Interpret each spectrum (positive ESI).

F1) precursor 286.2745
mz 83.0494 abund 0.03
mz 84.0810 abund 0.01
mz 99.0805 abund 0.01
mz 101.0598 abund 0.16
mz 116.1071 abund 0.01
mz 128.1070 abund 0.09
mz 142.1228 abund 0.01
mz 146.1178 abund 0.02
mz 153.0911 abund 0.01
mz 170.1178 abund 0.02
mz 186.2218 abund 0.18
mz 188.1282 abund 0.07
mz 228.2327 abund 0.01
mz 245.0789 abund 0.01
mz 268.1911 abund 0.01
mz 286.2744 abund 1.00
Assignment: Likely formula C17H36NO2 ([M]+, ion C17H36NO2+). Estimated probability 0.83. It comes off at 4.7 min.
Fragment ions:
- 286.2744: precursor
- 186.2218: C12H28N+
- 146.1178: C7H16NO2+
- 128.1070: C7H14NO+
- 116.1071: C6H14NO+
- 101.0598: C5H9O2+
- 99.0805: C6H11O+
- 83.0494: C5H7O+
Ranked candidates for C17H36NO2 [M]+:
- CCCCCCCCCC[N+](C)(C)CCCCC(=O)O (in silico) (0.19)
- something else (0.81)

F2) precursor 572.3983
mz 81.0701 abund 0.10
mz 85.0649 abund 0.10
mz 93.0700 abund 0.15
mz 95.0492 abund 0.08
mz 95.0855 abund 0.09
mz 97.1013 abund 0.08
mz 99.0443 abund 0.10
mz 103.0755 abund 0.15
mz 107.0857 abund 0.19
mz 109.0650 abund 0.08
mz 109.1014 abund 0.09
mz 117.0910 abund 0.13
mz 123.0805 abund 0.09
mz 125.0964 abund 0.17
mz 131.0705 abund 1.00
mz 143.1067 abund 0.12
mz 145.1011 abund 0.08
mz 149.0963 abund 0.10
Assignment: Best ion formula, uncertain: C27H58NO11+. A better scan would help confirm this. Estimated probability 0.73. It comes off at 4.7 min.
Fragment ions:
- 149.0963: C10H13O+
- 145.1011: C11H13+
- 143.1067: C8H15O2+
- 131.0705: C6H11O3+
- 125.0964: C8H13O+
- 123.0805: C8H11O+
- 117.0910: C6H13O2+
- 109.1014: C8H13+
- 109.0650: C7H9O+
- 107.0857: C8H11+
- 103.0755: C5H11O2+
- 99.0443: C5H7O2+
- 97.1013: C7H13+
- 95.0855: C7H11+
- 95.0492: C6H7O+
- 93.0700: C7H9+
- 85.0649: C5H9O+
- 81.0701: C6H9+

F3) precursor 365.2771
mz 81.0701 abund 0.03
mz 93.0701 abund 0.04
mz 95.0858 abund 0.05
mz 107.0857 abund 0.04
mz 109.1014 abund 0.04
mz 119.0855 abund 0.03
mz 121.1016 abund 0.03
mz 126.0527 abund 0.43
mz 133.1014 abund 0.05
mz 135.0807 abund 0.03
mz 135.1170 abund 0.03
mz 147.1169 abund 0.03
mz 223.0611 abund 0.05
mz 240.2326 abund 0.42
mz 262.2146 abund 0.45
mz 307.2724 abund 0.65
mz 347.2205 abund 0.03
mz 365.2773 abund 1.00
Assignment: Likely Lauramidopropyl betaine, CCCCCCCCCCCC(=O)NCCC[N+](C)(C)CC(=O)[O-] or a close isomer (C19H38N2O3, [M+Na]+). Estimated probability 0.82. It comes off at 4.7 min.
Fragment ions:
- 365.2773: precursor
- 307.2724: C17H36N2NaO+ (loss of C2H2O2)
- 262.2146: C15H29NNaO+
- 240.2326: C15H30NO+
- 147.1169: C11H15+
- 135.1170: C10H15+
- 133.1014: C10H13+
- 126.0527: C4H9NNaO2+
- 121.1016: C9H13+
- 119.0855: C9H11+
- 109.1014: C8H13+
- 107.0857: C8H11+
- 95.0858: C7H11+
- 93.0701: C7H9+
- 81.0701: C6H9+
Ranked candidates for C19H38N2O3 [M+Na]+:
- Lauramidopropyl betaine, CCCCCCCCCCCC(=O)NCCC[N+](C)(C)CC(=O)[O-] (0.82)
- something else (0.18)

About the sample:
Source given for the study: Homo sapiens
Acquired on: Q Exactive
Study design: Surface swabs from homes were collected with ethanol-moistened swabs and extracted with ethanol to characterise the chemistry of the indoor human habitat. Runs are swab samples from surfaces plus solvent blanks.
Extract: ethanol
Setting: house
Material: surface swab
Data set: Homechem LCMS data
